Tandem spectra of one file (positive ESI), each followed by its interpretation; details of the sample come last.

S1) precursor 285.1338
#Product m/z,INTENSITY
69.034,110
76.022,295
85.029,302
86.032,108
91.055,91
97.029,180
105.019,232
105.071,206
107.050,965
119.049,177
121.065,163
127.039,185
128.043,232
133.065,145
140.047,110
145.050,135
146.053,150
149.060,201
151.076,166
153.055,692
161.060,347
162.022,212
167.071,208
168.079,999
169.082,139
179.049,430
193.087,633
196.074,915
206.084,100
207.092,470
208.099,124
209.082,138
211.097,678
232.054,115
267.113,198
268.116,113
Ranked ion formulas (unconfirmed): C14H21O6+ (score 0.69, explains 63%). Top candidate: [M+H]+ of C14H20O6. Losses from the precursor: C6H12O6 to 105.071. Low-mass fragments fit 153.055 C8H9O3+, 107.050 C7H7O+, 105.071 C8H9+, 105.019 C3H5O4+, 85.029 C4H5O2+. Retention time: 445 s.

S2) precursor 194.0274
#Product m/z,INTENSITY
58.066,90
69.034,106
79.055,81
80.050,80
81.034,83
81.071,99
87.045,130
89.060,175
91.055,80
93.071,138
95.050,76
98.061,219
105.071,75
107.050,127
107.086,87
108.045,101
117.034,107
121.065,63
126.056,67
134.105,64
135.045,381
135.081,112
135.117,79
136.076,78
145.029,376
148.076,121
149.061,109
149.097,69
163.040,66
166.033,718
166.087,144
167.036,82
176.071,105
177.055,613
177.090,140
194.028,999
Losses from the precursor: CO to 166.033. Low-mass fragments fit 108.045 C6H6NO+, 107.050 C7H7O+, 81.034 C5H5O+, 79.055 C6H7+, 69.034 C4H5O+. Retention time: 446 s.

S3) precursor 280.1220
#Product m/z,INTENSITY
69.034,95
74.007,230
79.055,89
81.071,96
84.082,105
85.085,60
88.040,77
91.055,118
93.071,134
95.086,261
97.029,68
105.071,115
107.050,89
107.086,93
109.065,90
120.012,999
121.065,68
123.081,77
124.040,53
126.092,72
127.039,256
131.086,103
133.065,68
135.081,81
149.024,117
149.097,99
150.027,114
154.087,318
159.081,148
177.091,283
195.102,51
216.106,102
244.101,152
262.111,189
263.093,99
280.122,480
Best ion formula, uncertain: C11H22NO5S+. Retention time: 446 s.

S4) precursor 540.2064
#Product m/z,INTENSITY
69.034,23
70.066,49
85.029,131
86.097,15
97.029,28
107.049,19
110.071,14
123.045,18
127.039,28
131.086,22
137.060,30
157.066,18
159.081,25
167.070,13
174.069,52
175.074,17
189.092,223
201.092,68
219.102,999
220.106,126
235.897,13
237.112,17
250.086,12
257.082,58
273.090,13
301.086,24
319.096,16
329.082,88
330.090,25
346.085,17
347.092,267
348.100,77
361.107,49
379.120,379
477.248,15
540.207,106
C23H35NNaO12+; most likely C23H35NO12 as [M+Na]+. No structure assigned. This ion alone may not settle the call. Retention time: 445 s.

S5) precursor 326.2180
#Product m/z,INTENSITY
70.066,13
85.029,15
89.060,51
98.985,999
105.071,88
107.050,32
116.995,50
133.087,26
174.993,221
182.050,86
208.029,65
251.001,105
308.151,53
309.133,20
Low-mass fragments fit 105.071 C8H9+, 89.060 C4H9O2+. Retention time: 444 s.

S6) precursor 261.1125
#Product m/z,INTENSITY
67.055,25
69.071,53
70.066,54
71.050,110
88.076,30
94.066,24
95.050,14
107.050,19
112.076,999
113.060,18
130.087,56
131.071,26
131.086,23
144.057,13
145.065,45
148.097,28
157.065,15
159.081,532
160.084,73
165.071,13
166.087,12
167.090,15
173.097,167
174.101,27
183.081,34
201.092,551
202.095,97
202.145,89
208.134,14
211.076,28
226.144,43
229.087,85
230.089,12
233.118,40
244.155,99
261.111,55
Ion formula C15H17O4+; adduct and structure open. Retention time: 445 s.

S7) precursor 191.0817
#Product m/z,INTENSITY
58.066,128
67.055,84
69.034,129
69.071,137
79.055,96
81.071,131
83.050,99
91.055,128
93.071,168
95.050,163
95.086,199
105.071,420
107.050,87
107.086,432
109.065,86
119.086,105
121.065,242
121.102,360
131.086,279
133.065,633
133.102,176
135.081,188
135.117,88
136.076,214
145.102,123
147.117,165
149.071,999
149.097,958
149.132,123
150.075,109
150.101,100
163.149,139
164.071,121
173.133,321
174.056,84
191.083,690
Best ion formula, uncertain: C10H11N2O2+. Retention time: 447 s.

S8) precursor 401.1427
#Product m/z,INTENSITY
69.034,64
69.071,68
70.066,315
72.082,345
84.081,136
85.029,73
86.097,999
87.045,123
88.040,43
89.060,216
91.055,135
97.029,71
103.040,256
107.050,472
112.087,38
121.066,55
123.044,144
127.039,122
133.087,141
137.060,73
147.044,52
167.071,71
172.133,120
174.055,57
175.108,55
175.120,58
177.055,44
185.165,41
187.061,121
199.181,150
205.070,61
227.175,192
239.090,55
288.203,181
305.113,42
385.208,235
Low-mass fragments fit 107.050 C7H7O+, 103.040 C4H7O3+, 89.060 C4H9O2+, 86.097 C5H12N+, 72.082 C4H10N+. Retention time: 448 s.

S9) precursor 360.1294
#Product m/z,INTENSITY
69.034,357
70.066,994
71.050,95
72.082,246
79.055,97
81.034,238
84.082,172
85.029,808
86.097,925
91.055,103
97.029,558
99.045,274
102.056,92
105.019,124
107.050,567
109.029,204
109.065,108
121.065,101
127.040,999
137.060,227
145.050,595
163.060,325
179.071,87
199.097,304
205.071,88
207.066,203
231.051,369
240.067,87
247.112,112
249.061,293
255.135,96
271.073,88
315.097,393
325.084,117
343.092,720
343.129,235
Best ion formula, uncertain: C15H22NO9+. Retention time: 447 s.

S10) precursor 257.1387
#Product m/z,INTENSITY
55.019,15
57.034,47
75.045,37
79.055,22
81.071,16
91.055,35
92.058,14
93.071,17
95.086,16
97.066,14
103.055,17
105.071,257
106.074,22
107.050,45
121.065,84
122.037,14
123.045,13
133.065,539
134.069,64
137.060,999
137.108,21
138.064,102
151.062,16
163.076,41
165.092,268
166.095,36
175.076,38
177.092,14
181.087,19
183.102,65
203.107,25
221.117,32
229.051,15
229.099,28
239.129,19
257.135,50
[M+H]+ of C13H20O5; best candidate, uncertain: 2-[4-(3-Hydroxypropyl)-2-methoxyphenoxy]-1,3-propanediol, COc1cc(CCCO)ccc1OC(CO)CO. Class: Phenol ethers. Retention time: 446 s.
Structure candidates for C13H20O5 [M+H]+, most likely first: 0.63 2-[4-(3-Hydroxypropyl)-2-methoxyphenoxy]-1,3-propanediol, COc1cc(CCCO)ccc1OC(CO)CO; 0.37 other

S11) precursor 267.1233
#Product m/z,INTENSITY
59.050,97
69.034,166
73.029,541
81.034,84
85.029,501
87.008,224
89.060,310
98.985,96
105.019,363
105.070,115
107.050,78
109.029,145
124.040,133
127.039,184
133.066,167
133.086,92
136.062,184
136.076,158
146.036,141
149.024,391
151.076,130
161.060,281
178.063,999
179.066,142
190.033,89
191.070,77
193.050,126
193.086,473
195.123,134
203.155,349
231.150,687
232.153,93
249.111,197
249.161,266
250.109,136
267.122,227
C14H19O5+; most likely C14H18O5 as [M+H]+. No structure assigned. Retention time: 444 s.

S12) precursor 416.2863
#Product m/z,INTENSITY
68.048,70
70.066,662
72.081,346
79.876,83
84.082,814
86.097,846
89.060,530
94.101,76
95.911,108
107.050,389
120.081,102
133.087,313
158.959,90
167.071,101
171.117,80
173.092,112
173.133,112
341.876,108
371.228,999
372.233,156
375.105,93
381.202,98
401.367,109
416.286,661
Low-mass fragments fit 133.087 C6H13O3+, 107.050 C7H7O+, 89.060 C4H9O2+, 86.097 C5H12N+, 72.081 C4H10N+. Retention time: 444 s.

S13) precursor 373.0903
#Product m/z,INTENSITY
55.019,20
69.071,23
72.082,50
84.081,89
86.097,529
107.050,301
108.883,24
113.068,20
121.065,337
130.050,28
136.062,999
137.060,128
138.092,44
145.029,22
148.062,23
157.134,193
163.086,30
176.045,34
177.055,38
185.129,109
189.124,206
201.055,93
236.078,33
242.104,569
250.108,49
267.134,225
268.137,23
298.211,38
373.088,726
Low-mass fragments fit 136.062 C5H6N5+, 121.065 C8H9O+, 107.050 C7H7O+, 86.097 C5H12N+, 84.081 C5H10N+. Retention time: 448 s.

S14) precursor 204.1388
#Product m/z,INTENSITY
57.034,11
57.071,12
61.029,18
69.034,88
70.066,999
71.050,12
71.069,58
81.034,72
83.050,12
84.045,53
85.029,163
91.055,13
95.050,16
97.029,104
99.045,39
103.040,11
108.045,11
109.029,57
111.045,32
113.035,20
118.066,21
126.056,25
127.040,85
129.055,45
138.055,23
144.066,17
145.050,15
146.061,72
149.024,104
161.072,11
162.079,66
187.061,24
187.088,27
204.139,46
C13H18NO+; most likely C13H17NO as [M+H]+. No structure assigned. Retention time: 444 s.

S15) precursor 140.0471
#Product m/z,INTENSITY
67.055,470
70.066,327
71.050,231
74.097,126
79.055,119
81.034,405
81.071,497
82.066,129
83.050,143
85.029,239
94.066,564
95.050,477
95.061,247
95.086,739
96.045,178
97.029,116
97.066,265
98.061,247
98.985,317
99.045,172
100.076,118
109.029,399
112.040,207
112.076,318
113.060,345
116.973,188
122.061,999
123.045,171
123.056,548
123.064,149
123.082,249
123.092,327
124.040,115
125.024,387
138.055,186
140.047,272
Low-mass fragments fit 125.024 C6H5O3+, 112.040 C5H6NO2+, 109.029 C6H5O2+, 95.050 C6H7O+, 85.029 C4H5O2+. Retention time: 447 s.

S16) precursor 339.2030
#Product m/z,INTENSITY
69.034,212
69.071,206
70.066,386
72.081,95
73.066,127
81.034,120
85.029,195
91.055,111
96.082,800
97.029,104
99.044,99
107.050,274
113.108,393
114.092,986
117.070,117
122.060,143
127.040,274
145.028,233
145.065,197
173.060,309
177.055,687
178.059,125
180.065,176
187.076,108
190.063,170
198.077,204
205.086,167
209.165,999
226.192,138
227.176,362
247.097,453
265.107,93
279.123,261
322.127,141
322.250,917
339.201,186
Low-mass fragments fit 127.040 C6H7O3+, 114.092 C6H12NO+, 113.108 C6H13N2+, 107.050 C7H7O+, 96.082 C6H10N+. Retention time: 447 s.

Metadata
Species: Cyrtopodium glutiniferum
Acquired on: Q Exactive Plus
Preparation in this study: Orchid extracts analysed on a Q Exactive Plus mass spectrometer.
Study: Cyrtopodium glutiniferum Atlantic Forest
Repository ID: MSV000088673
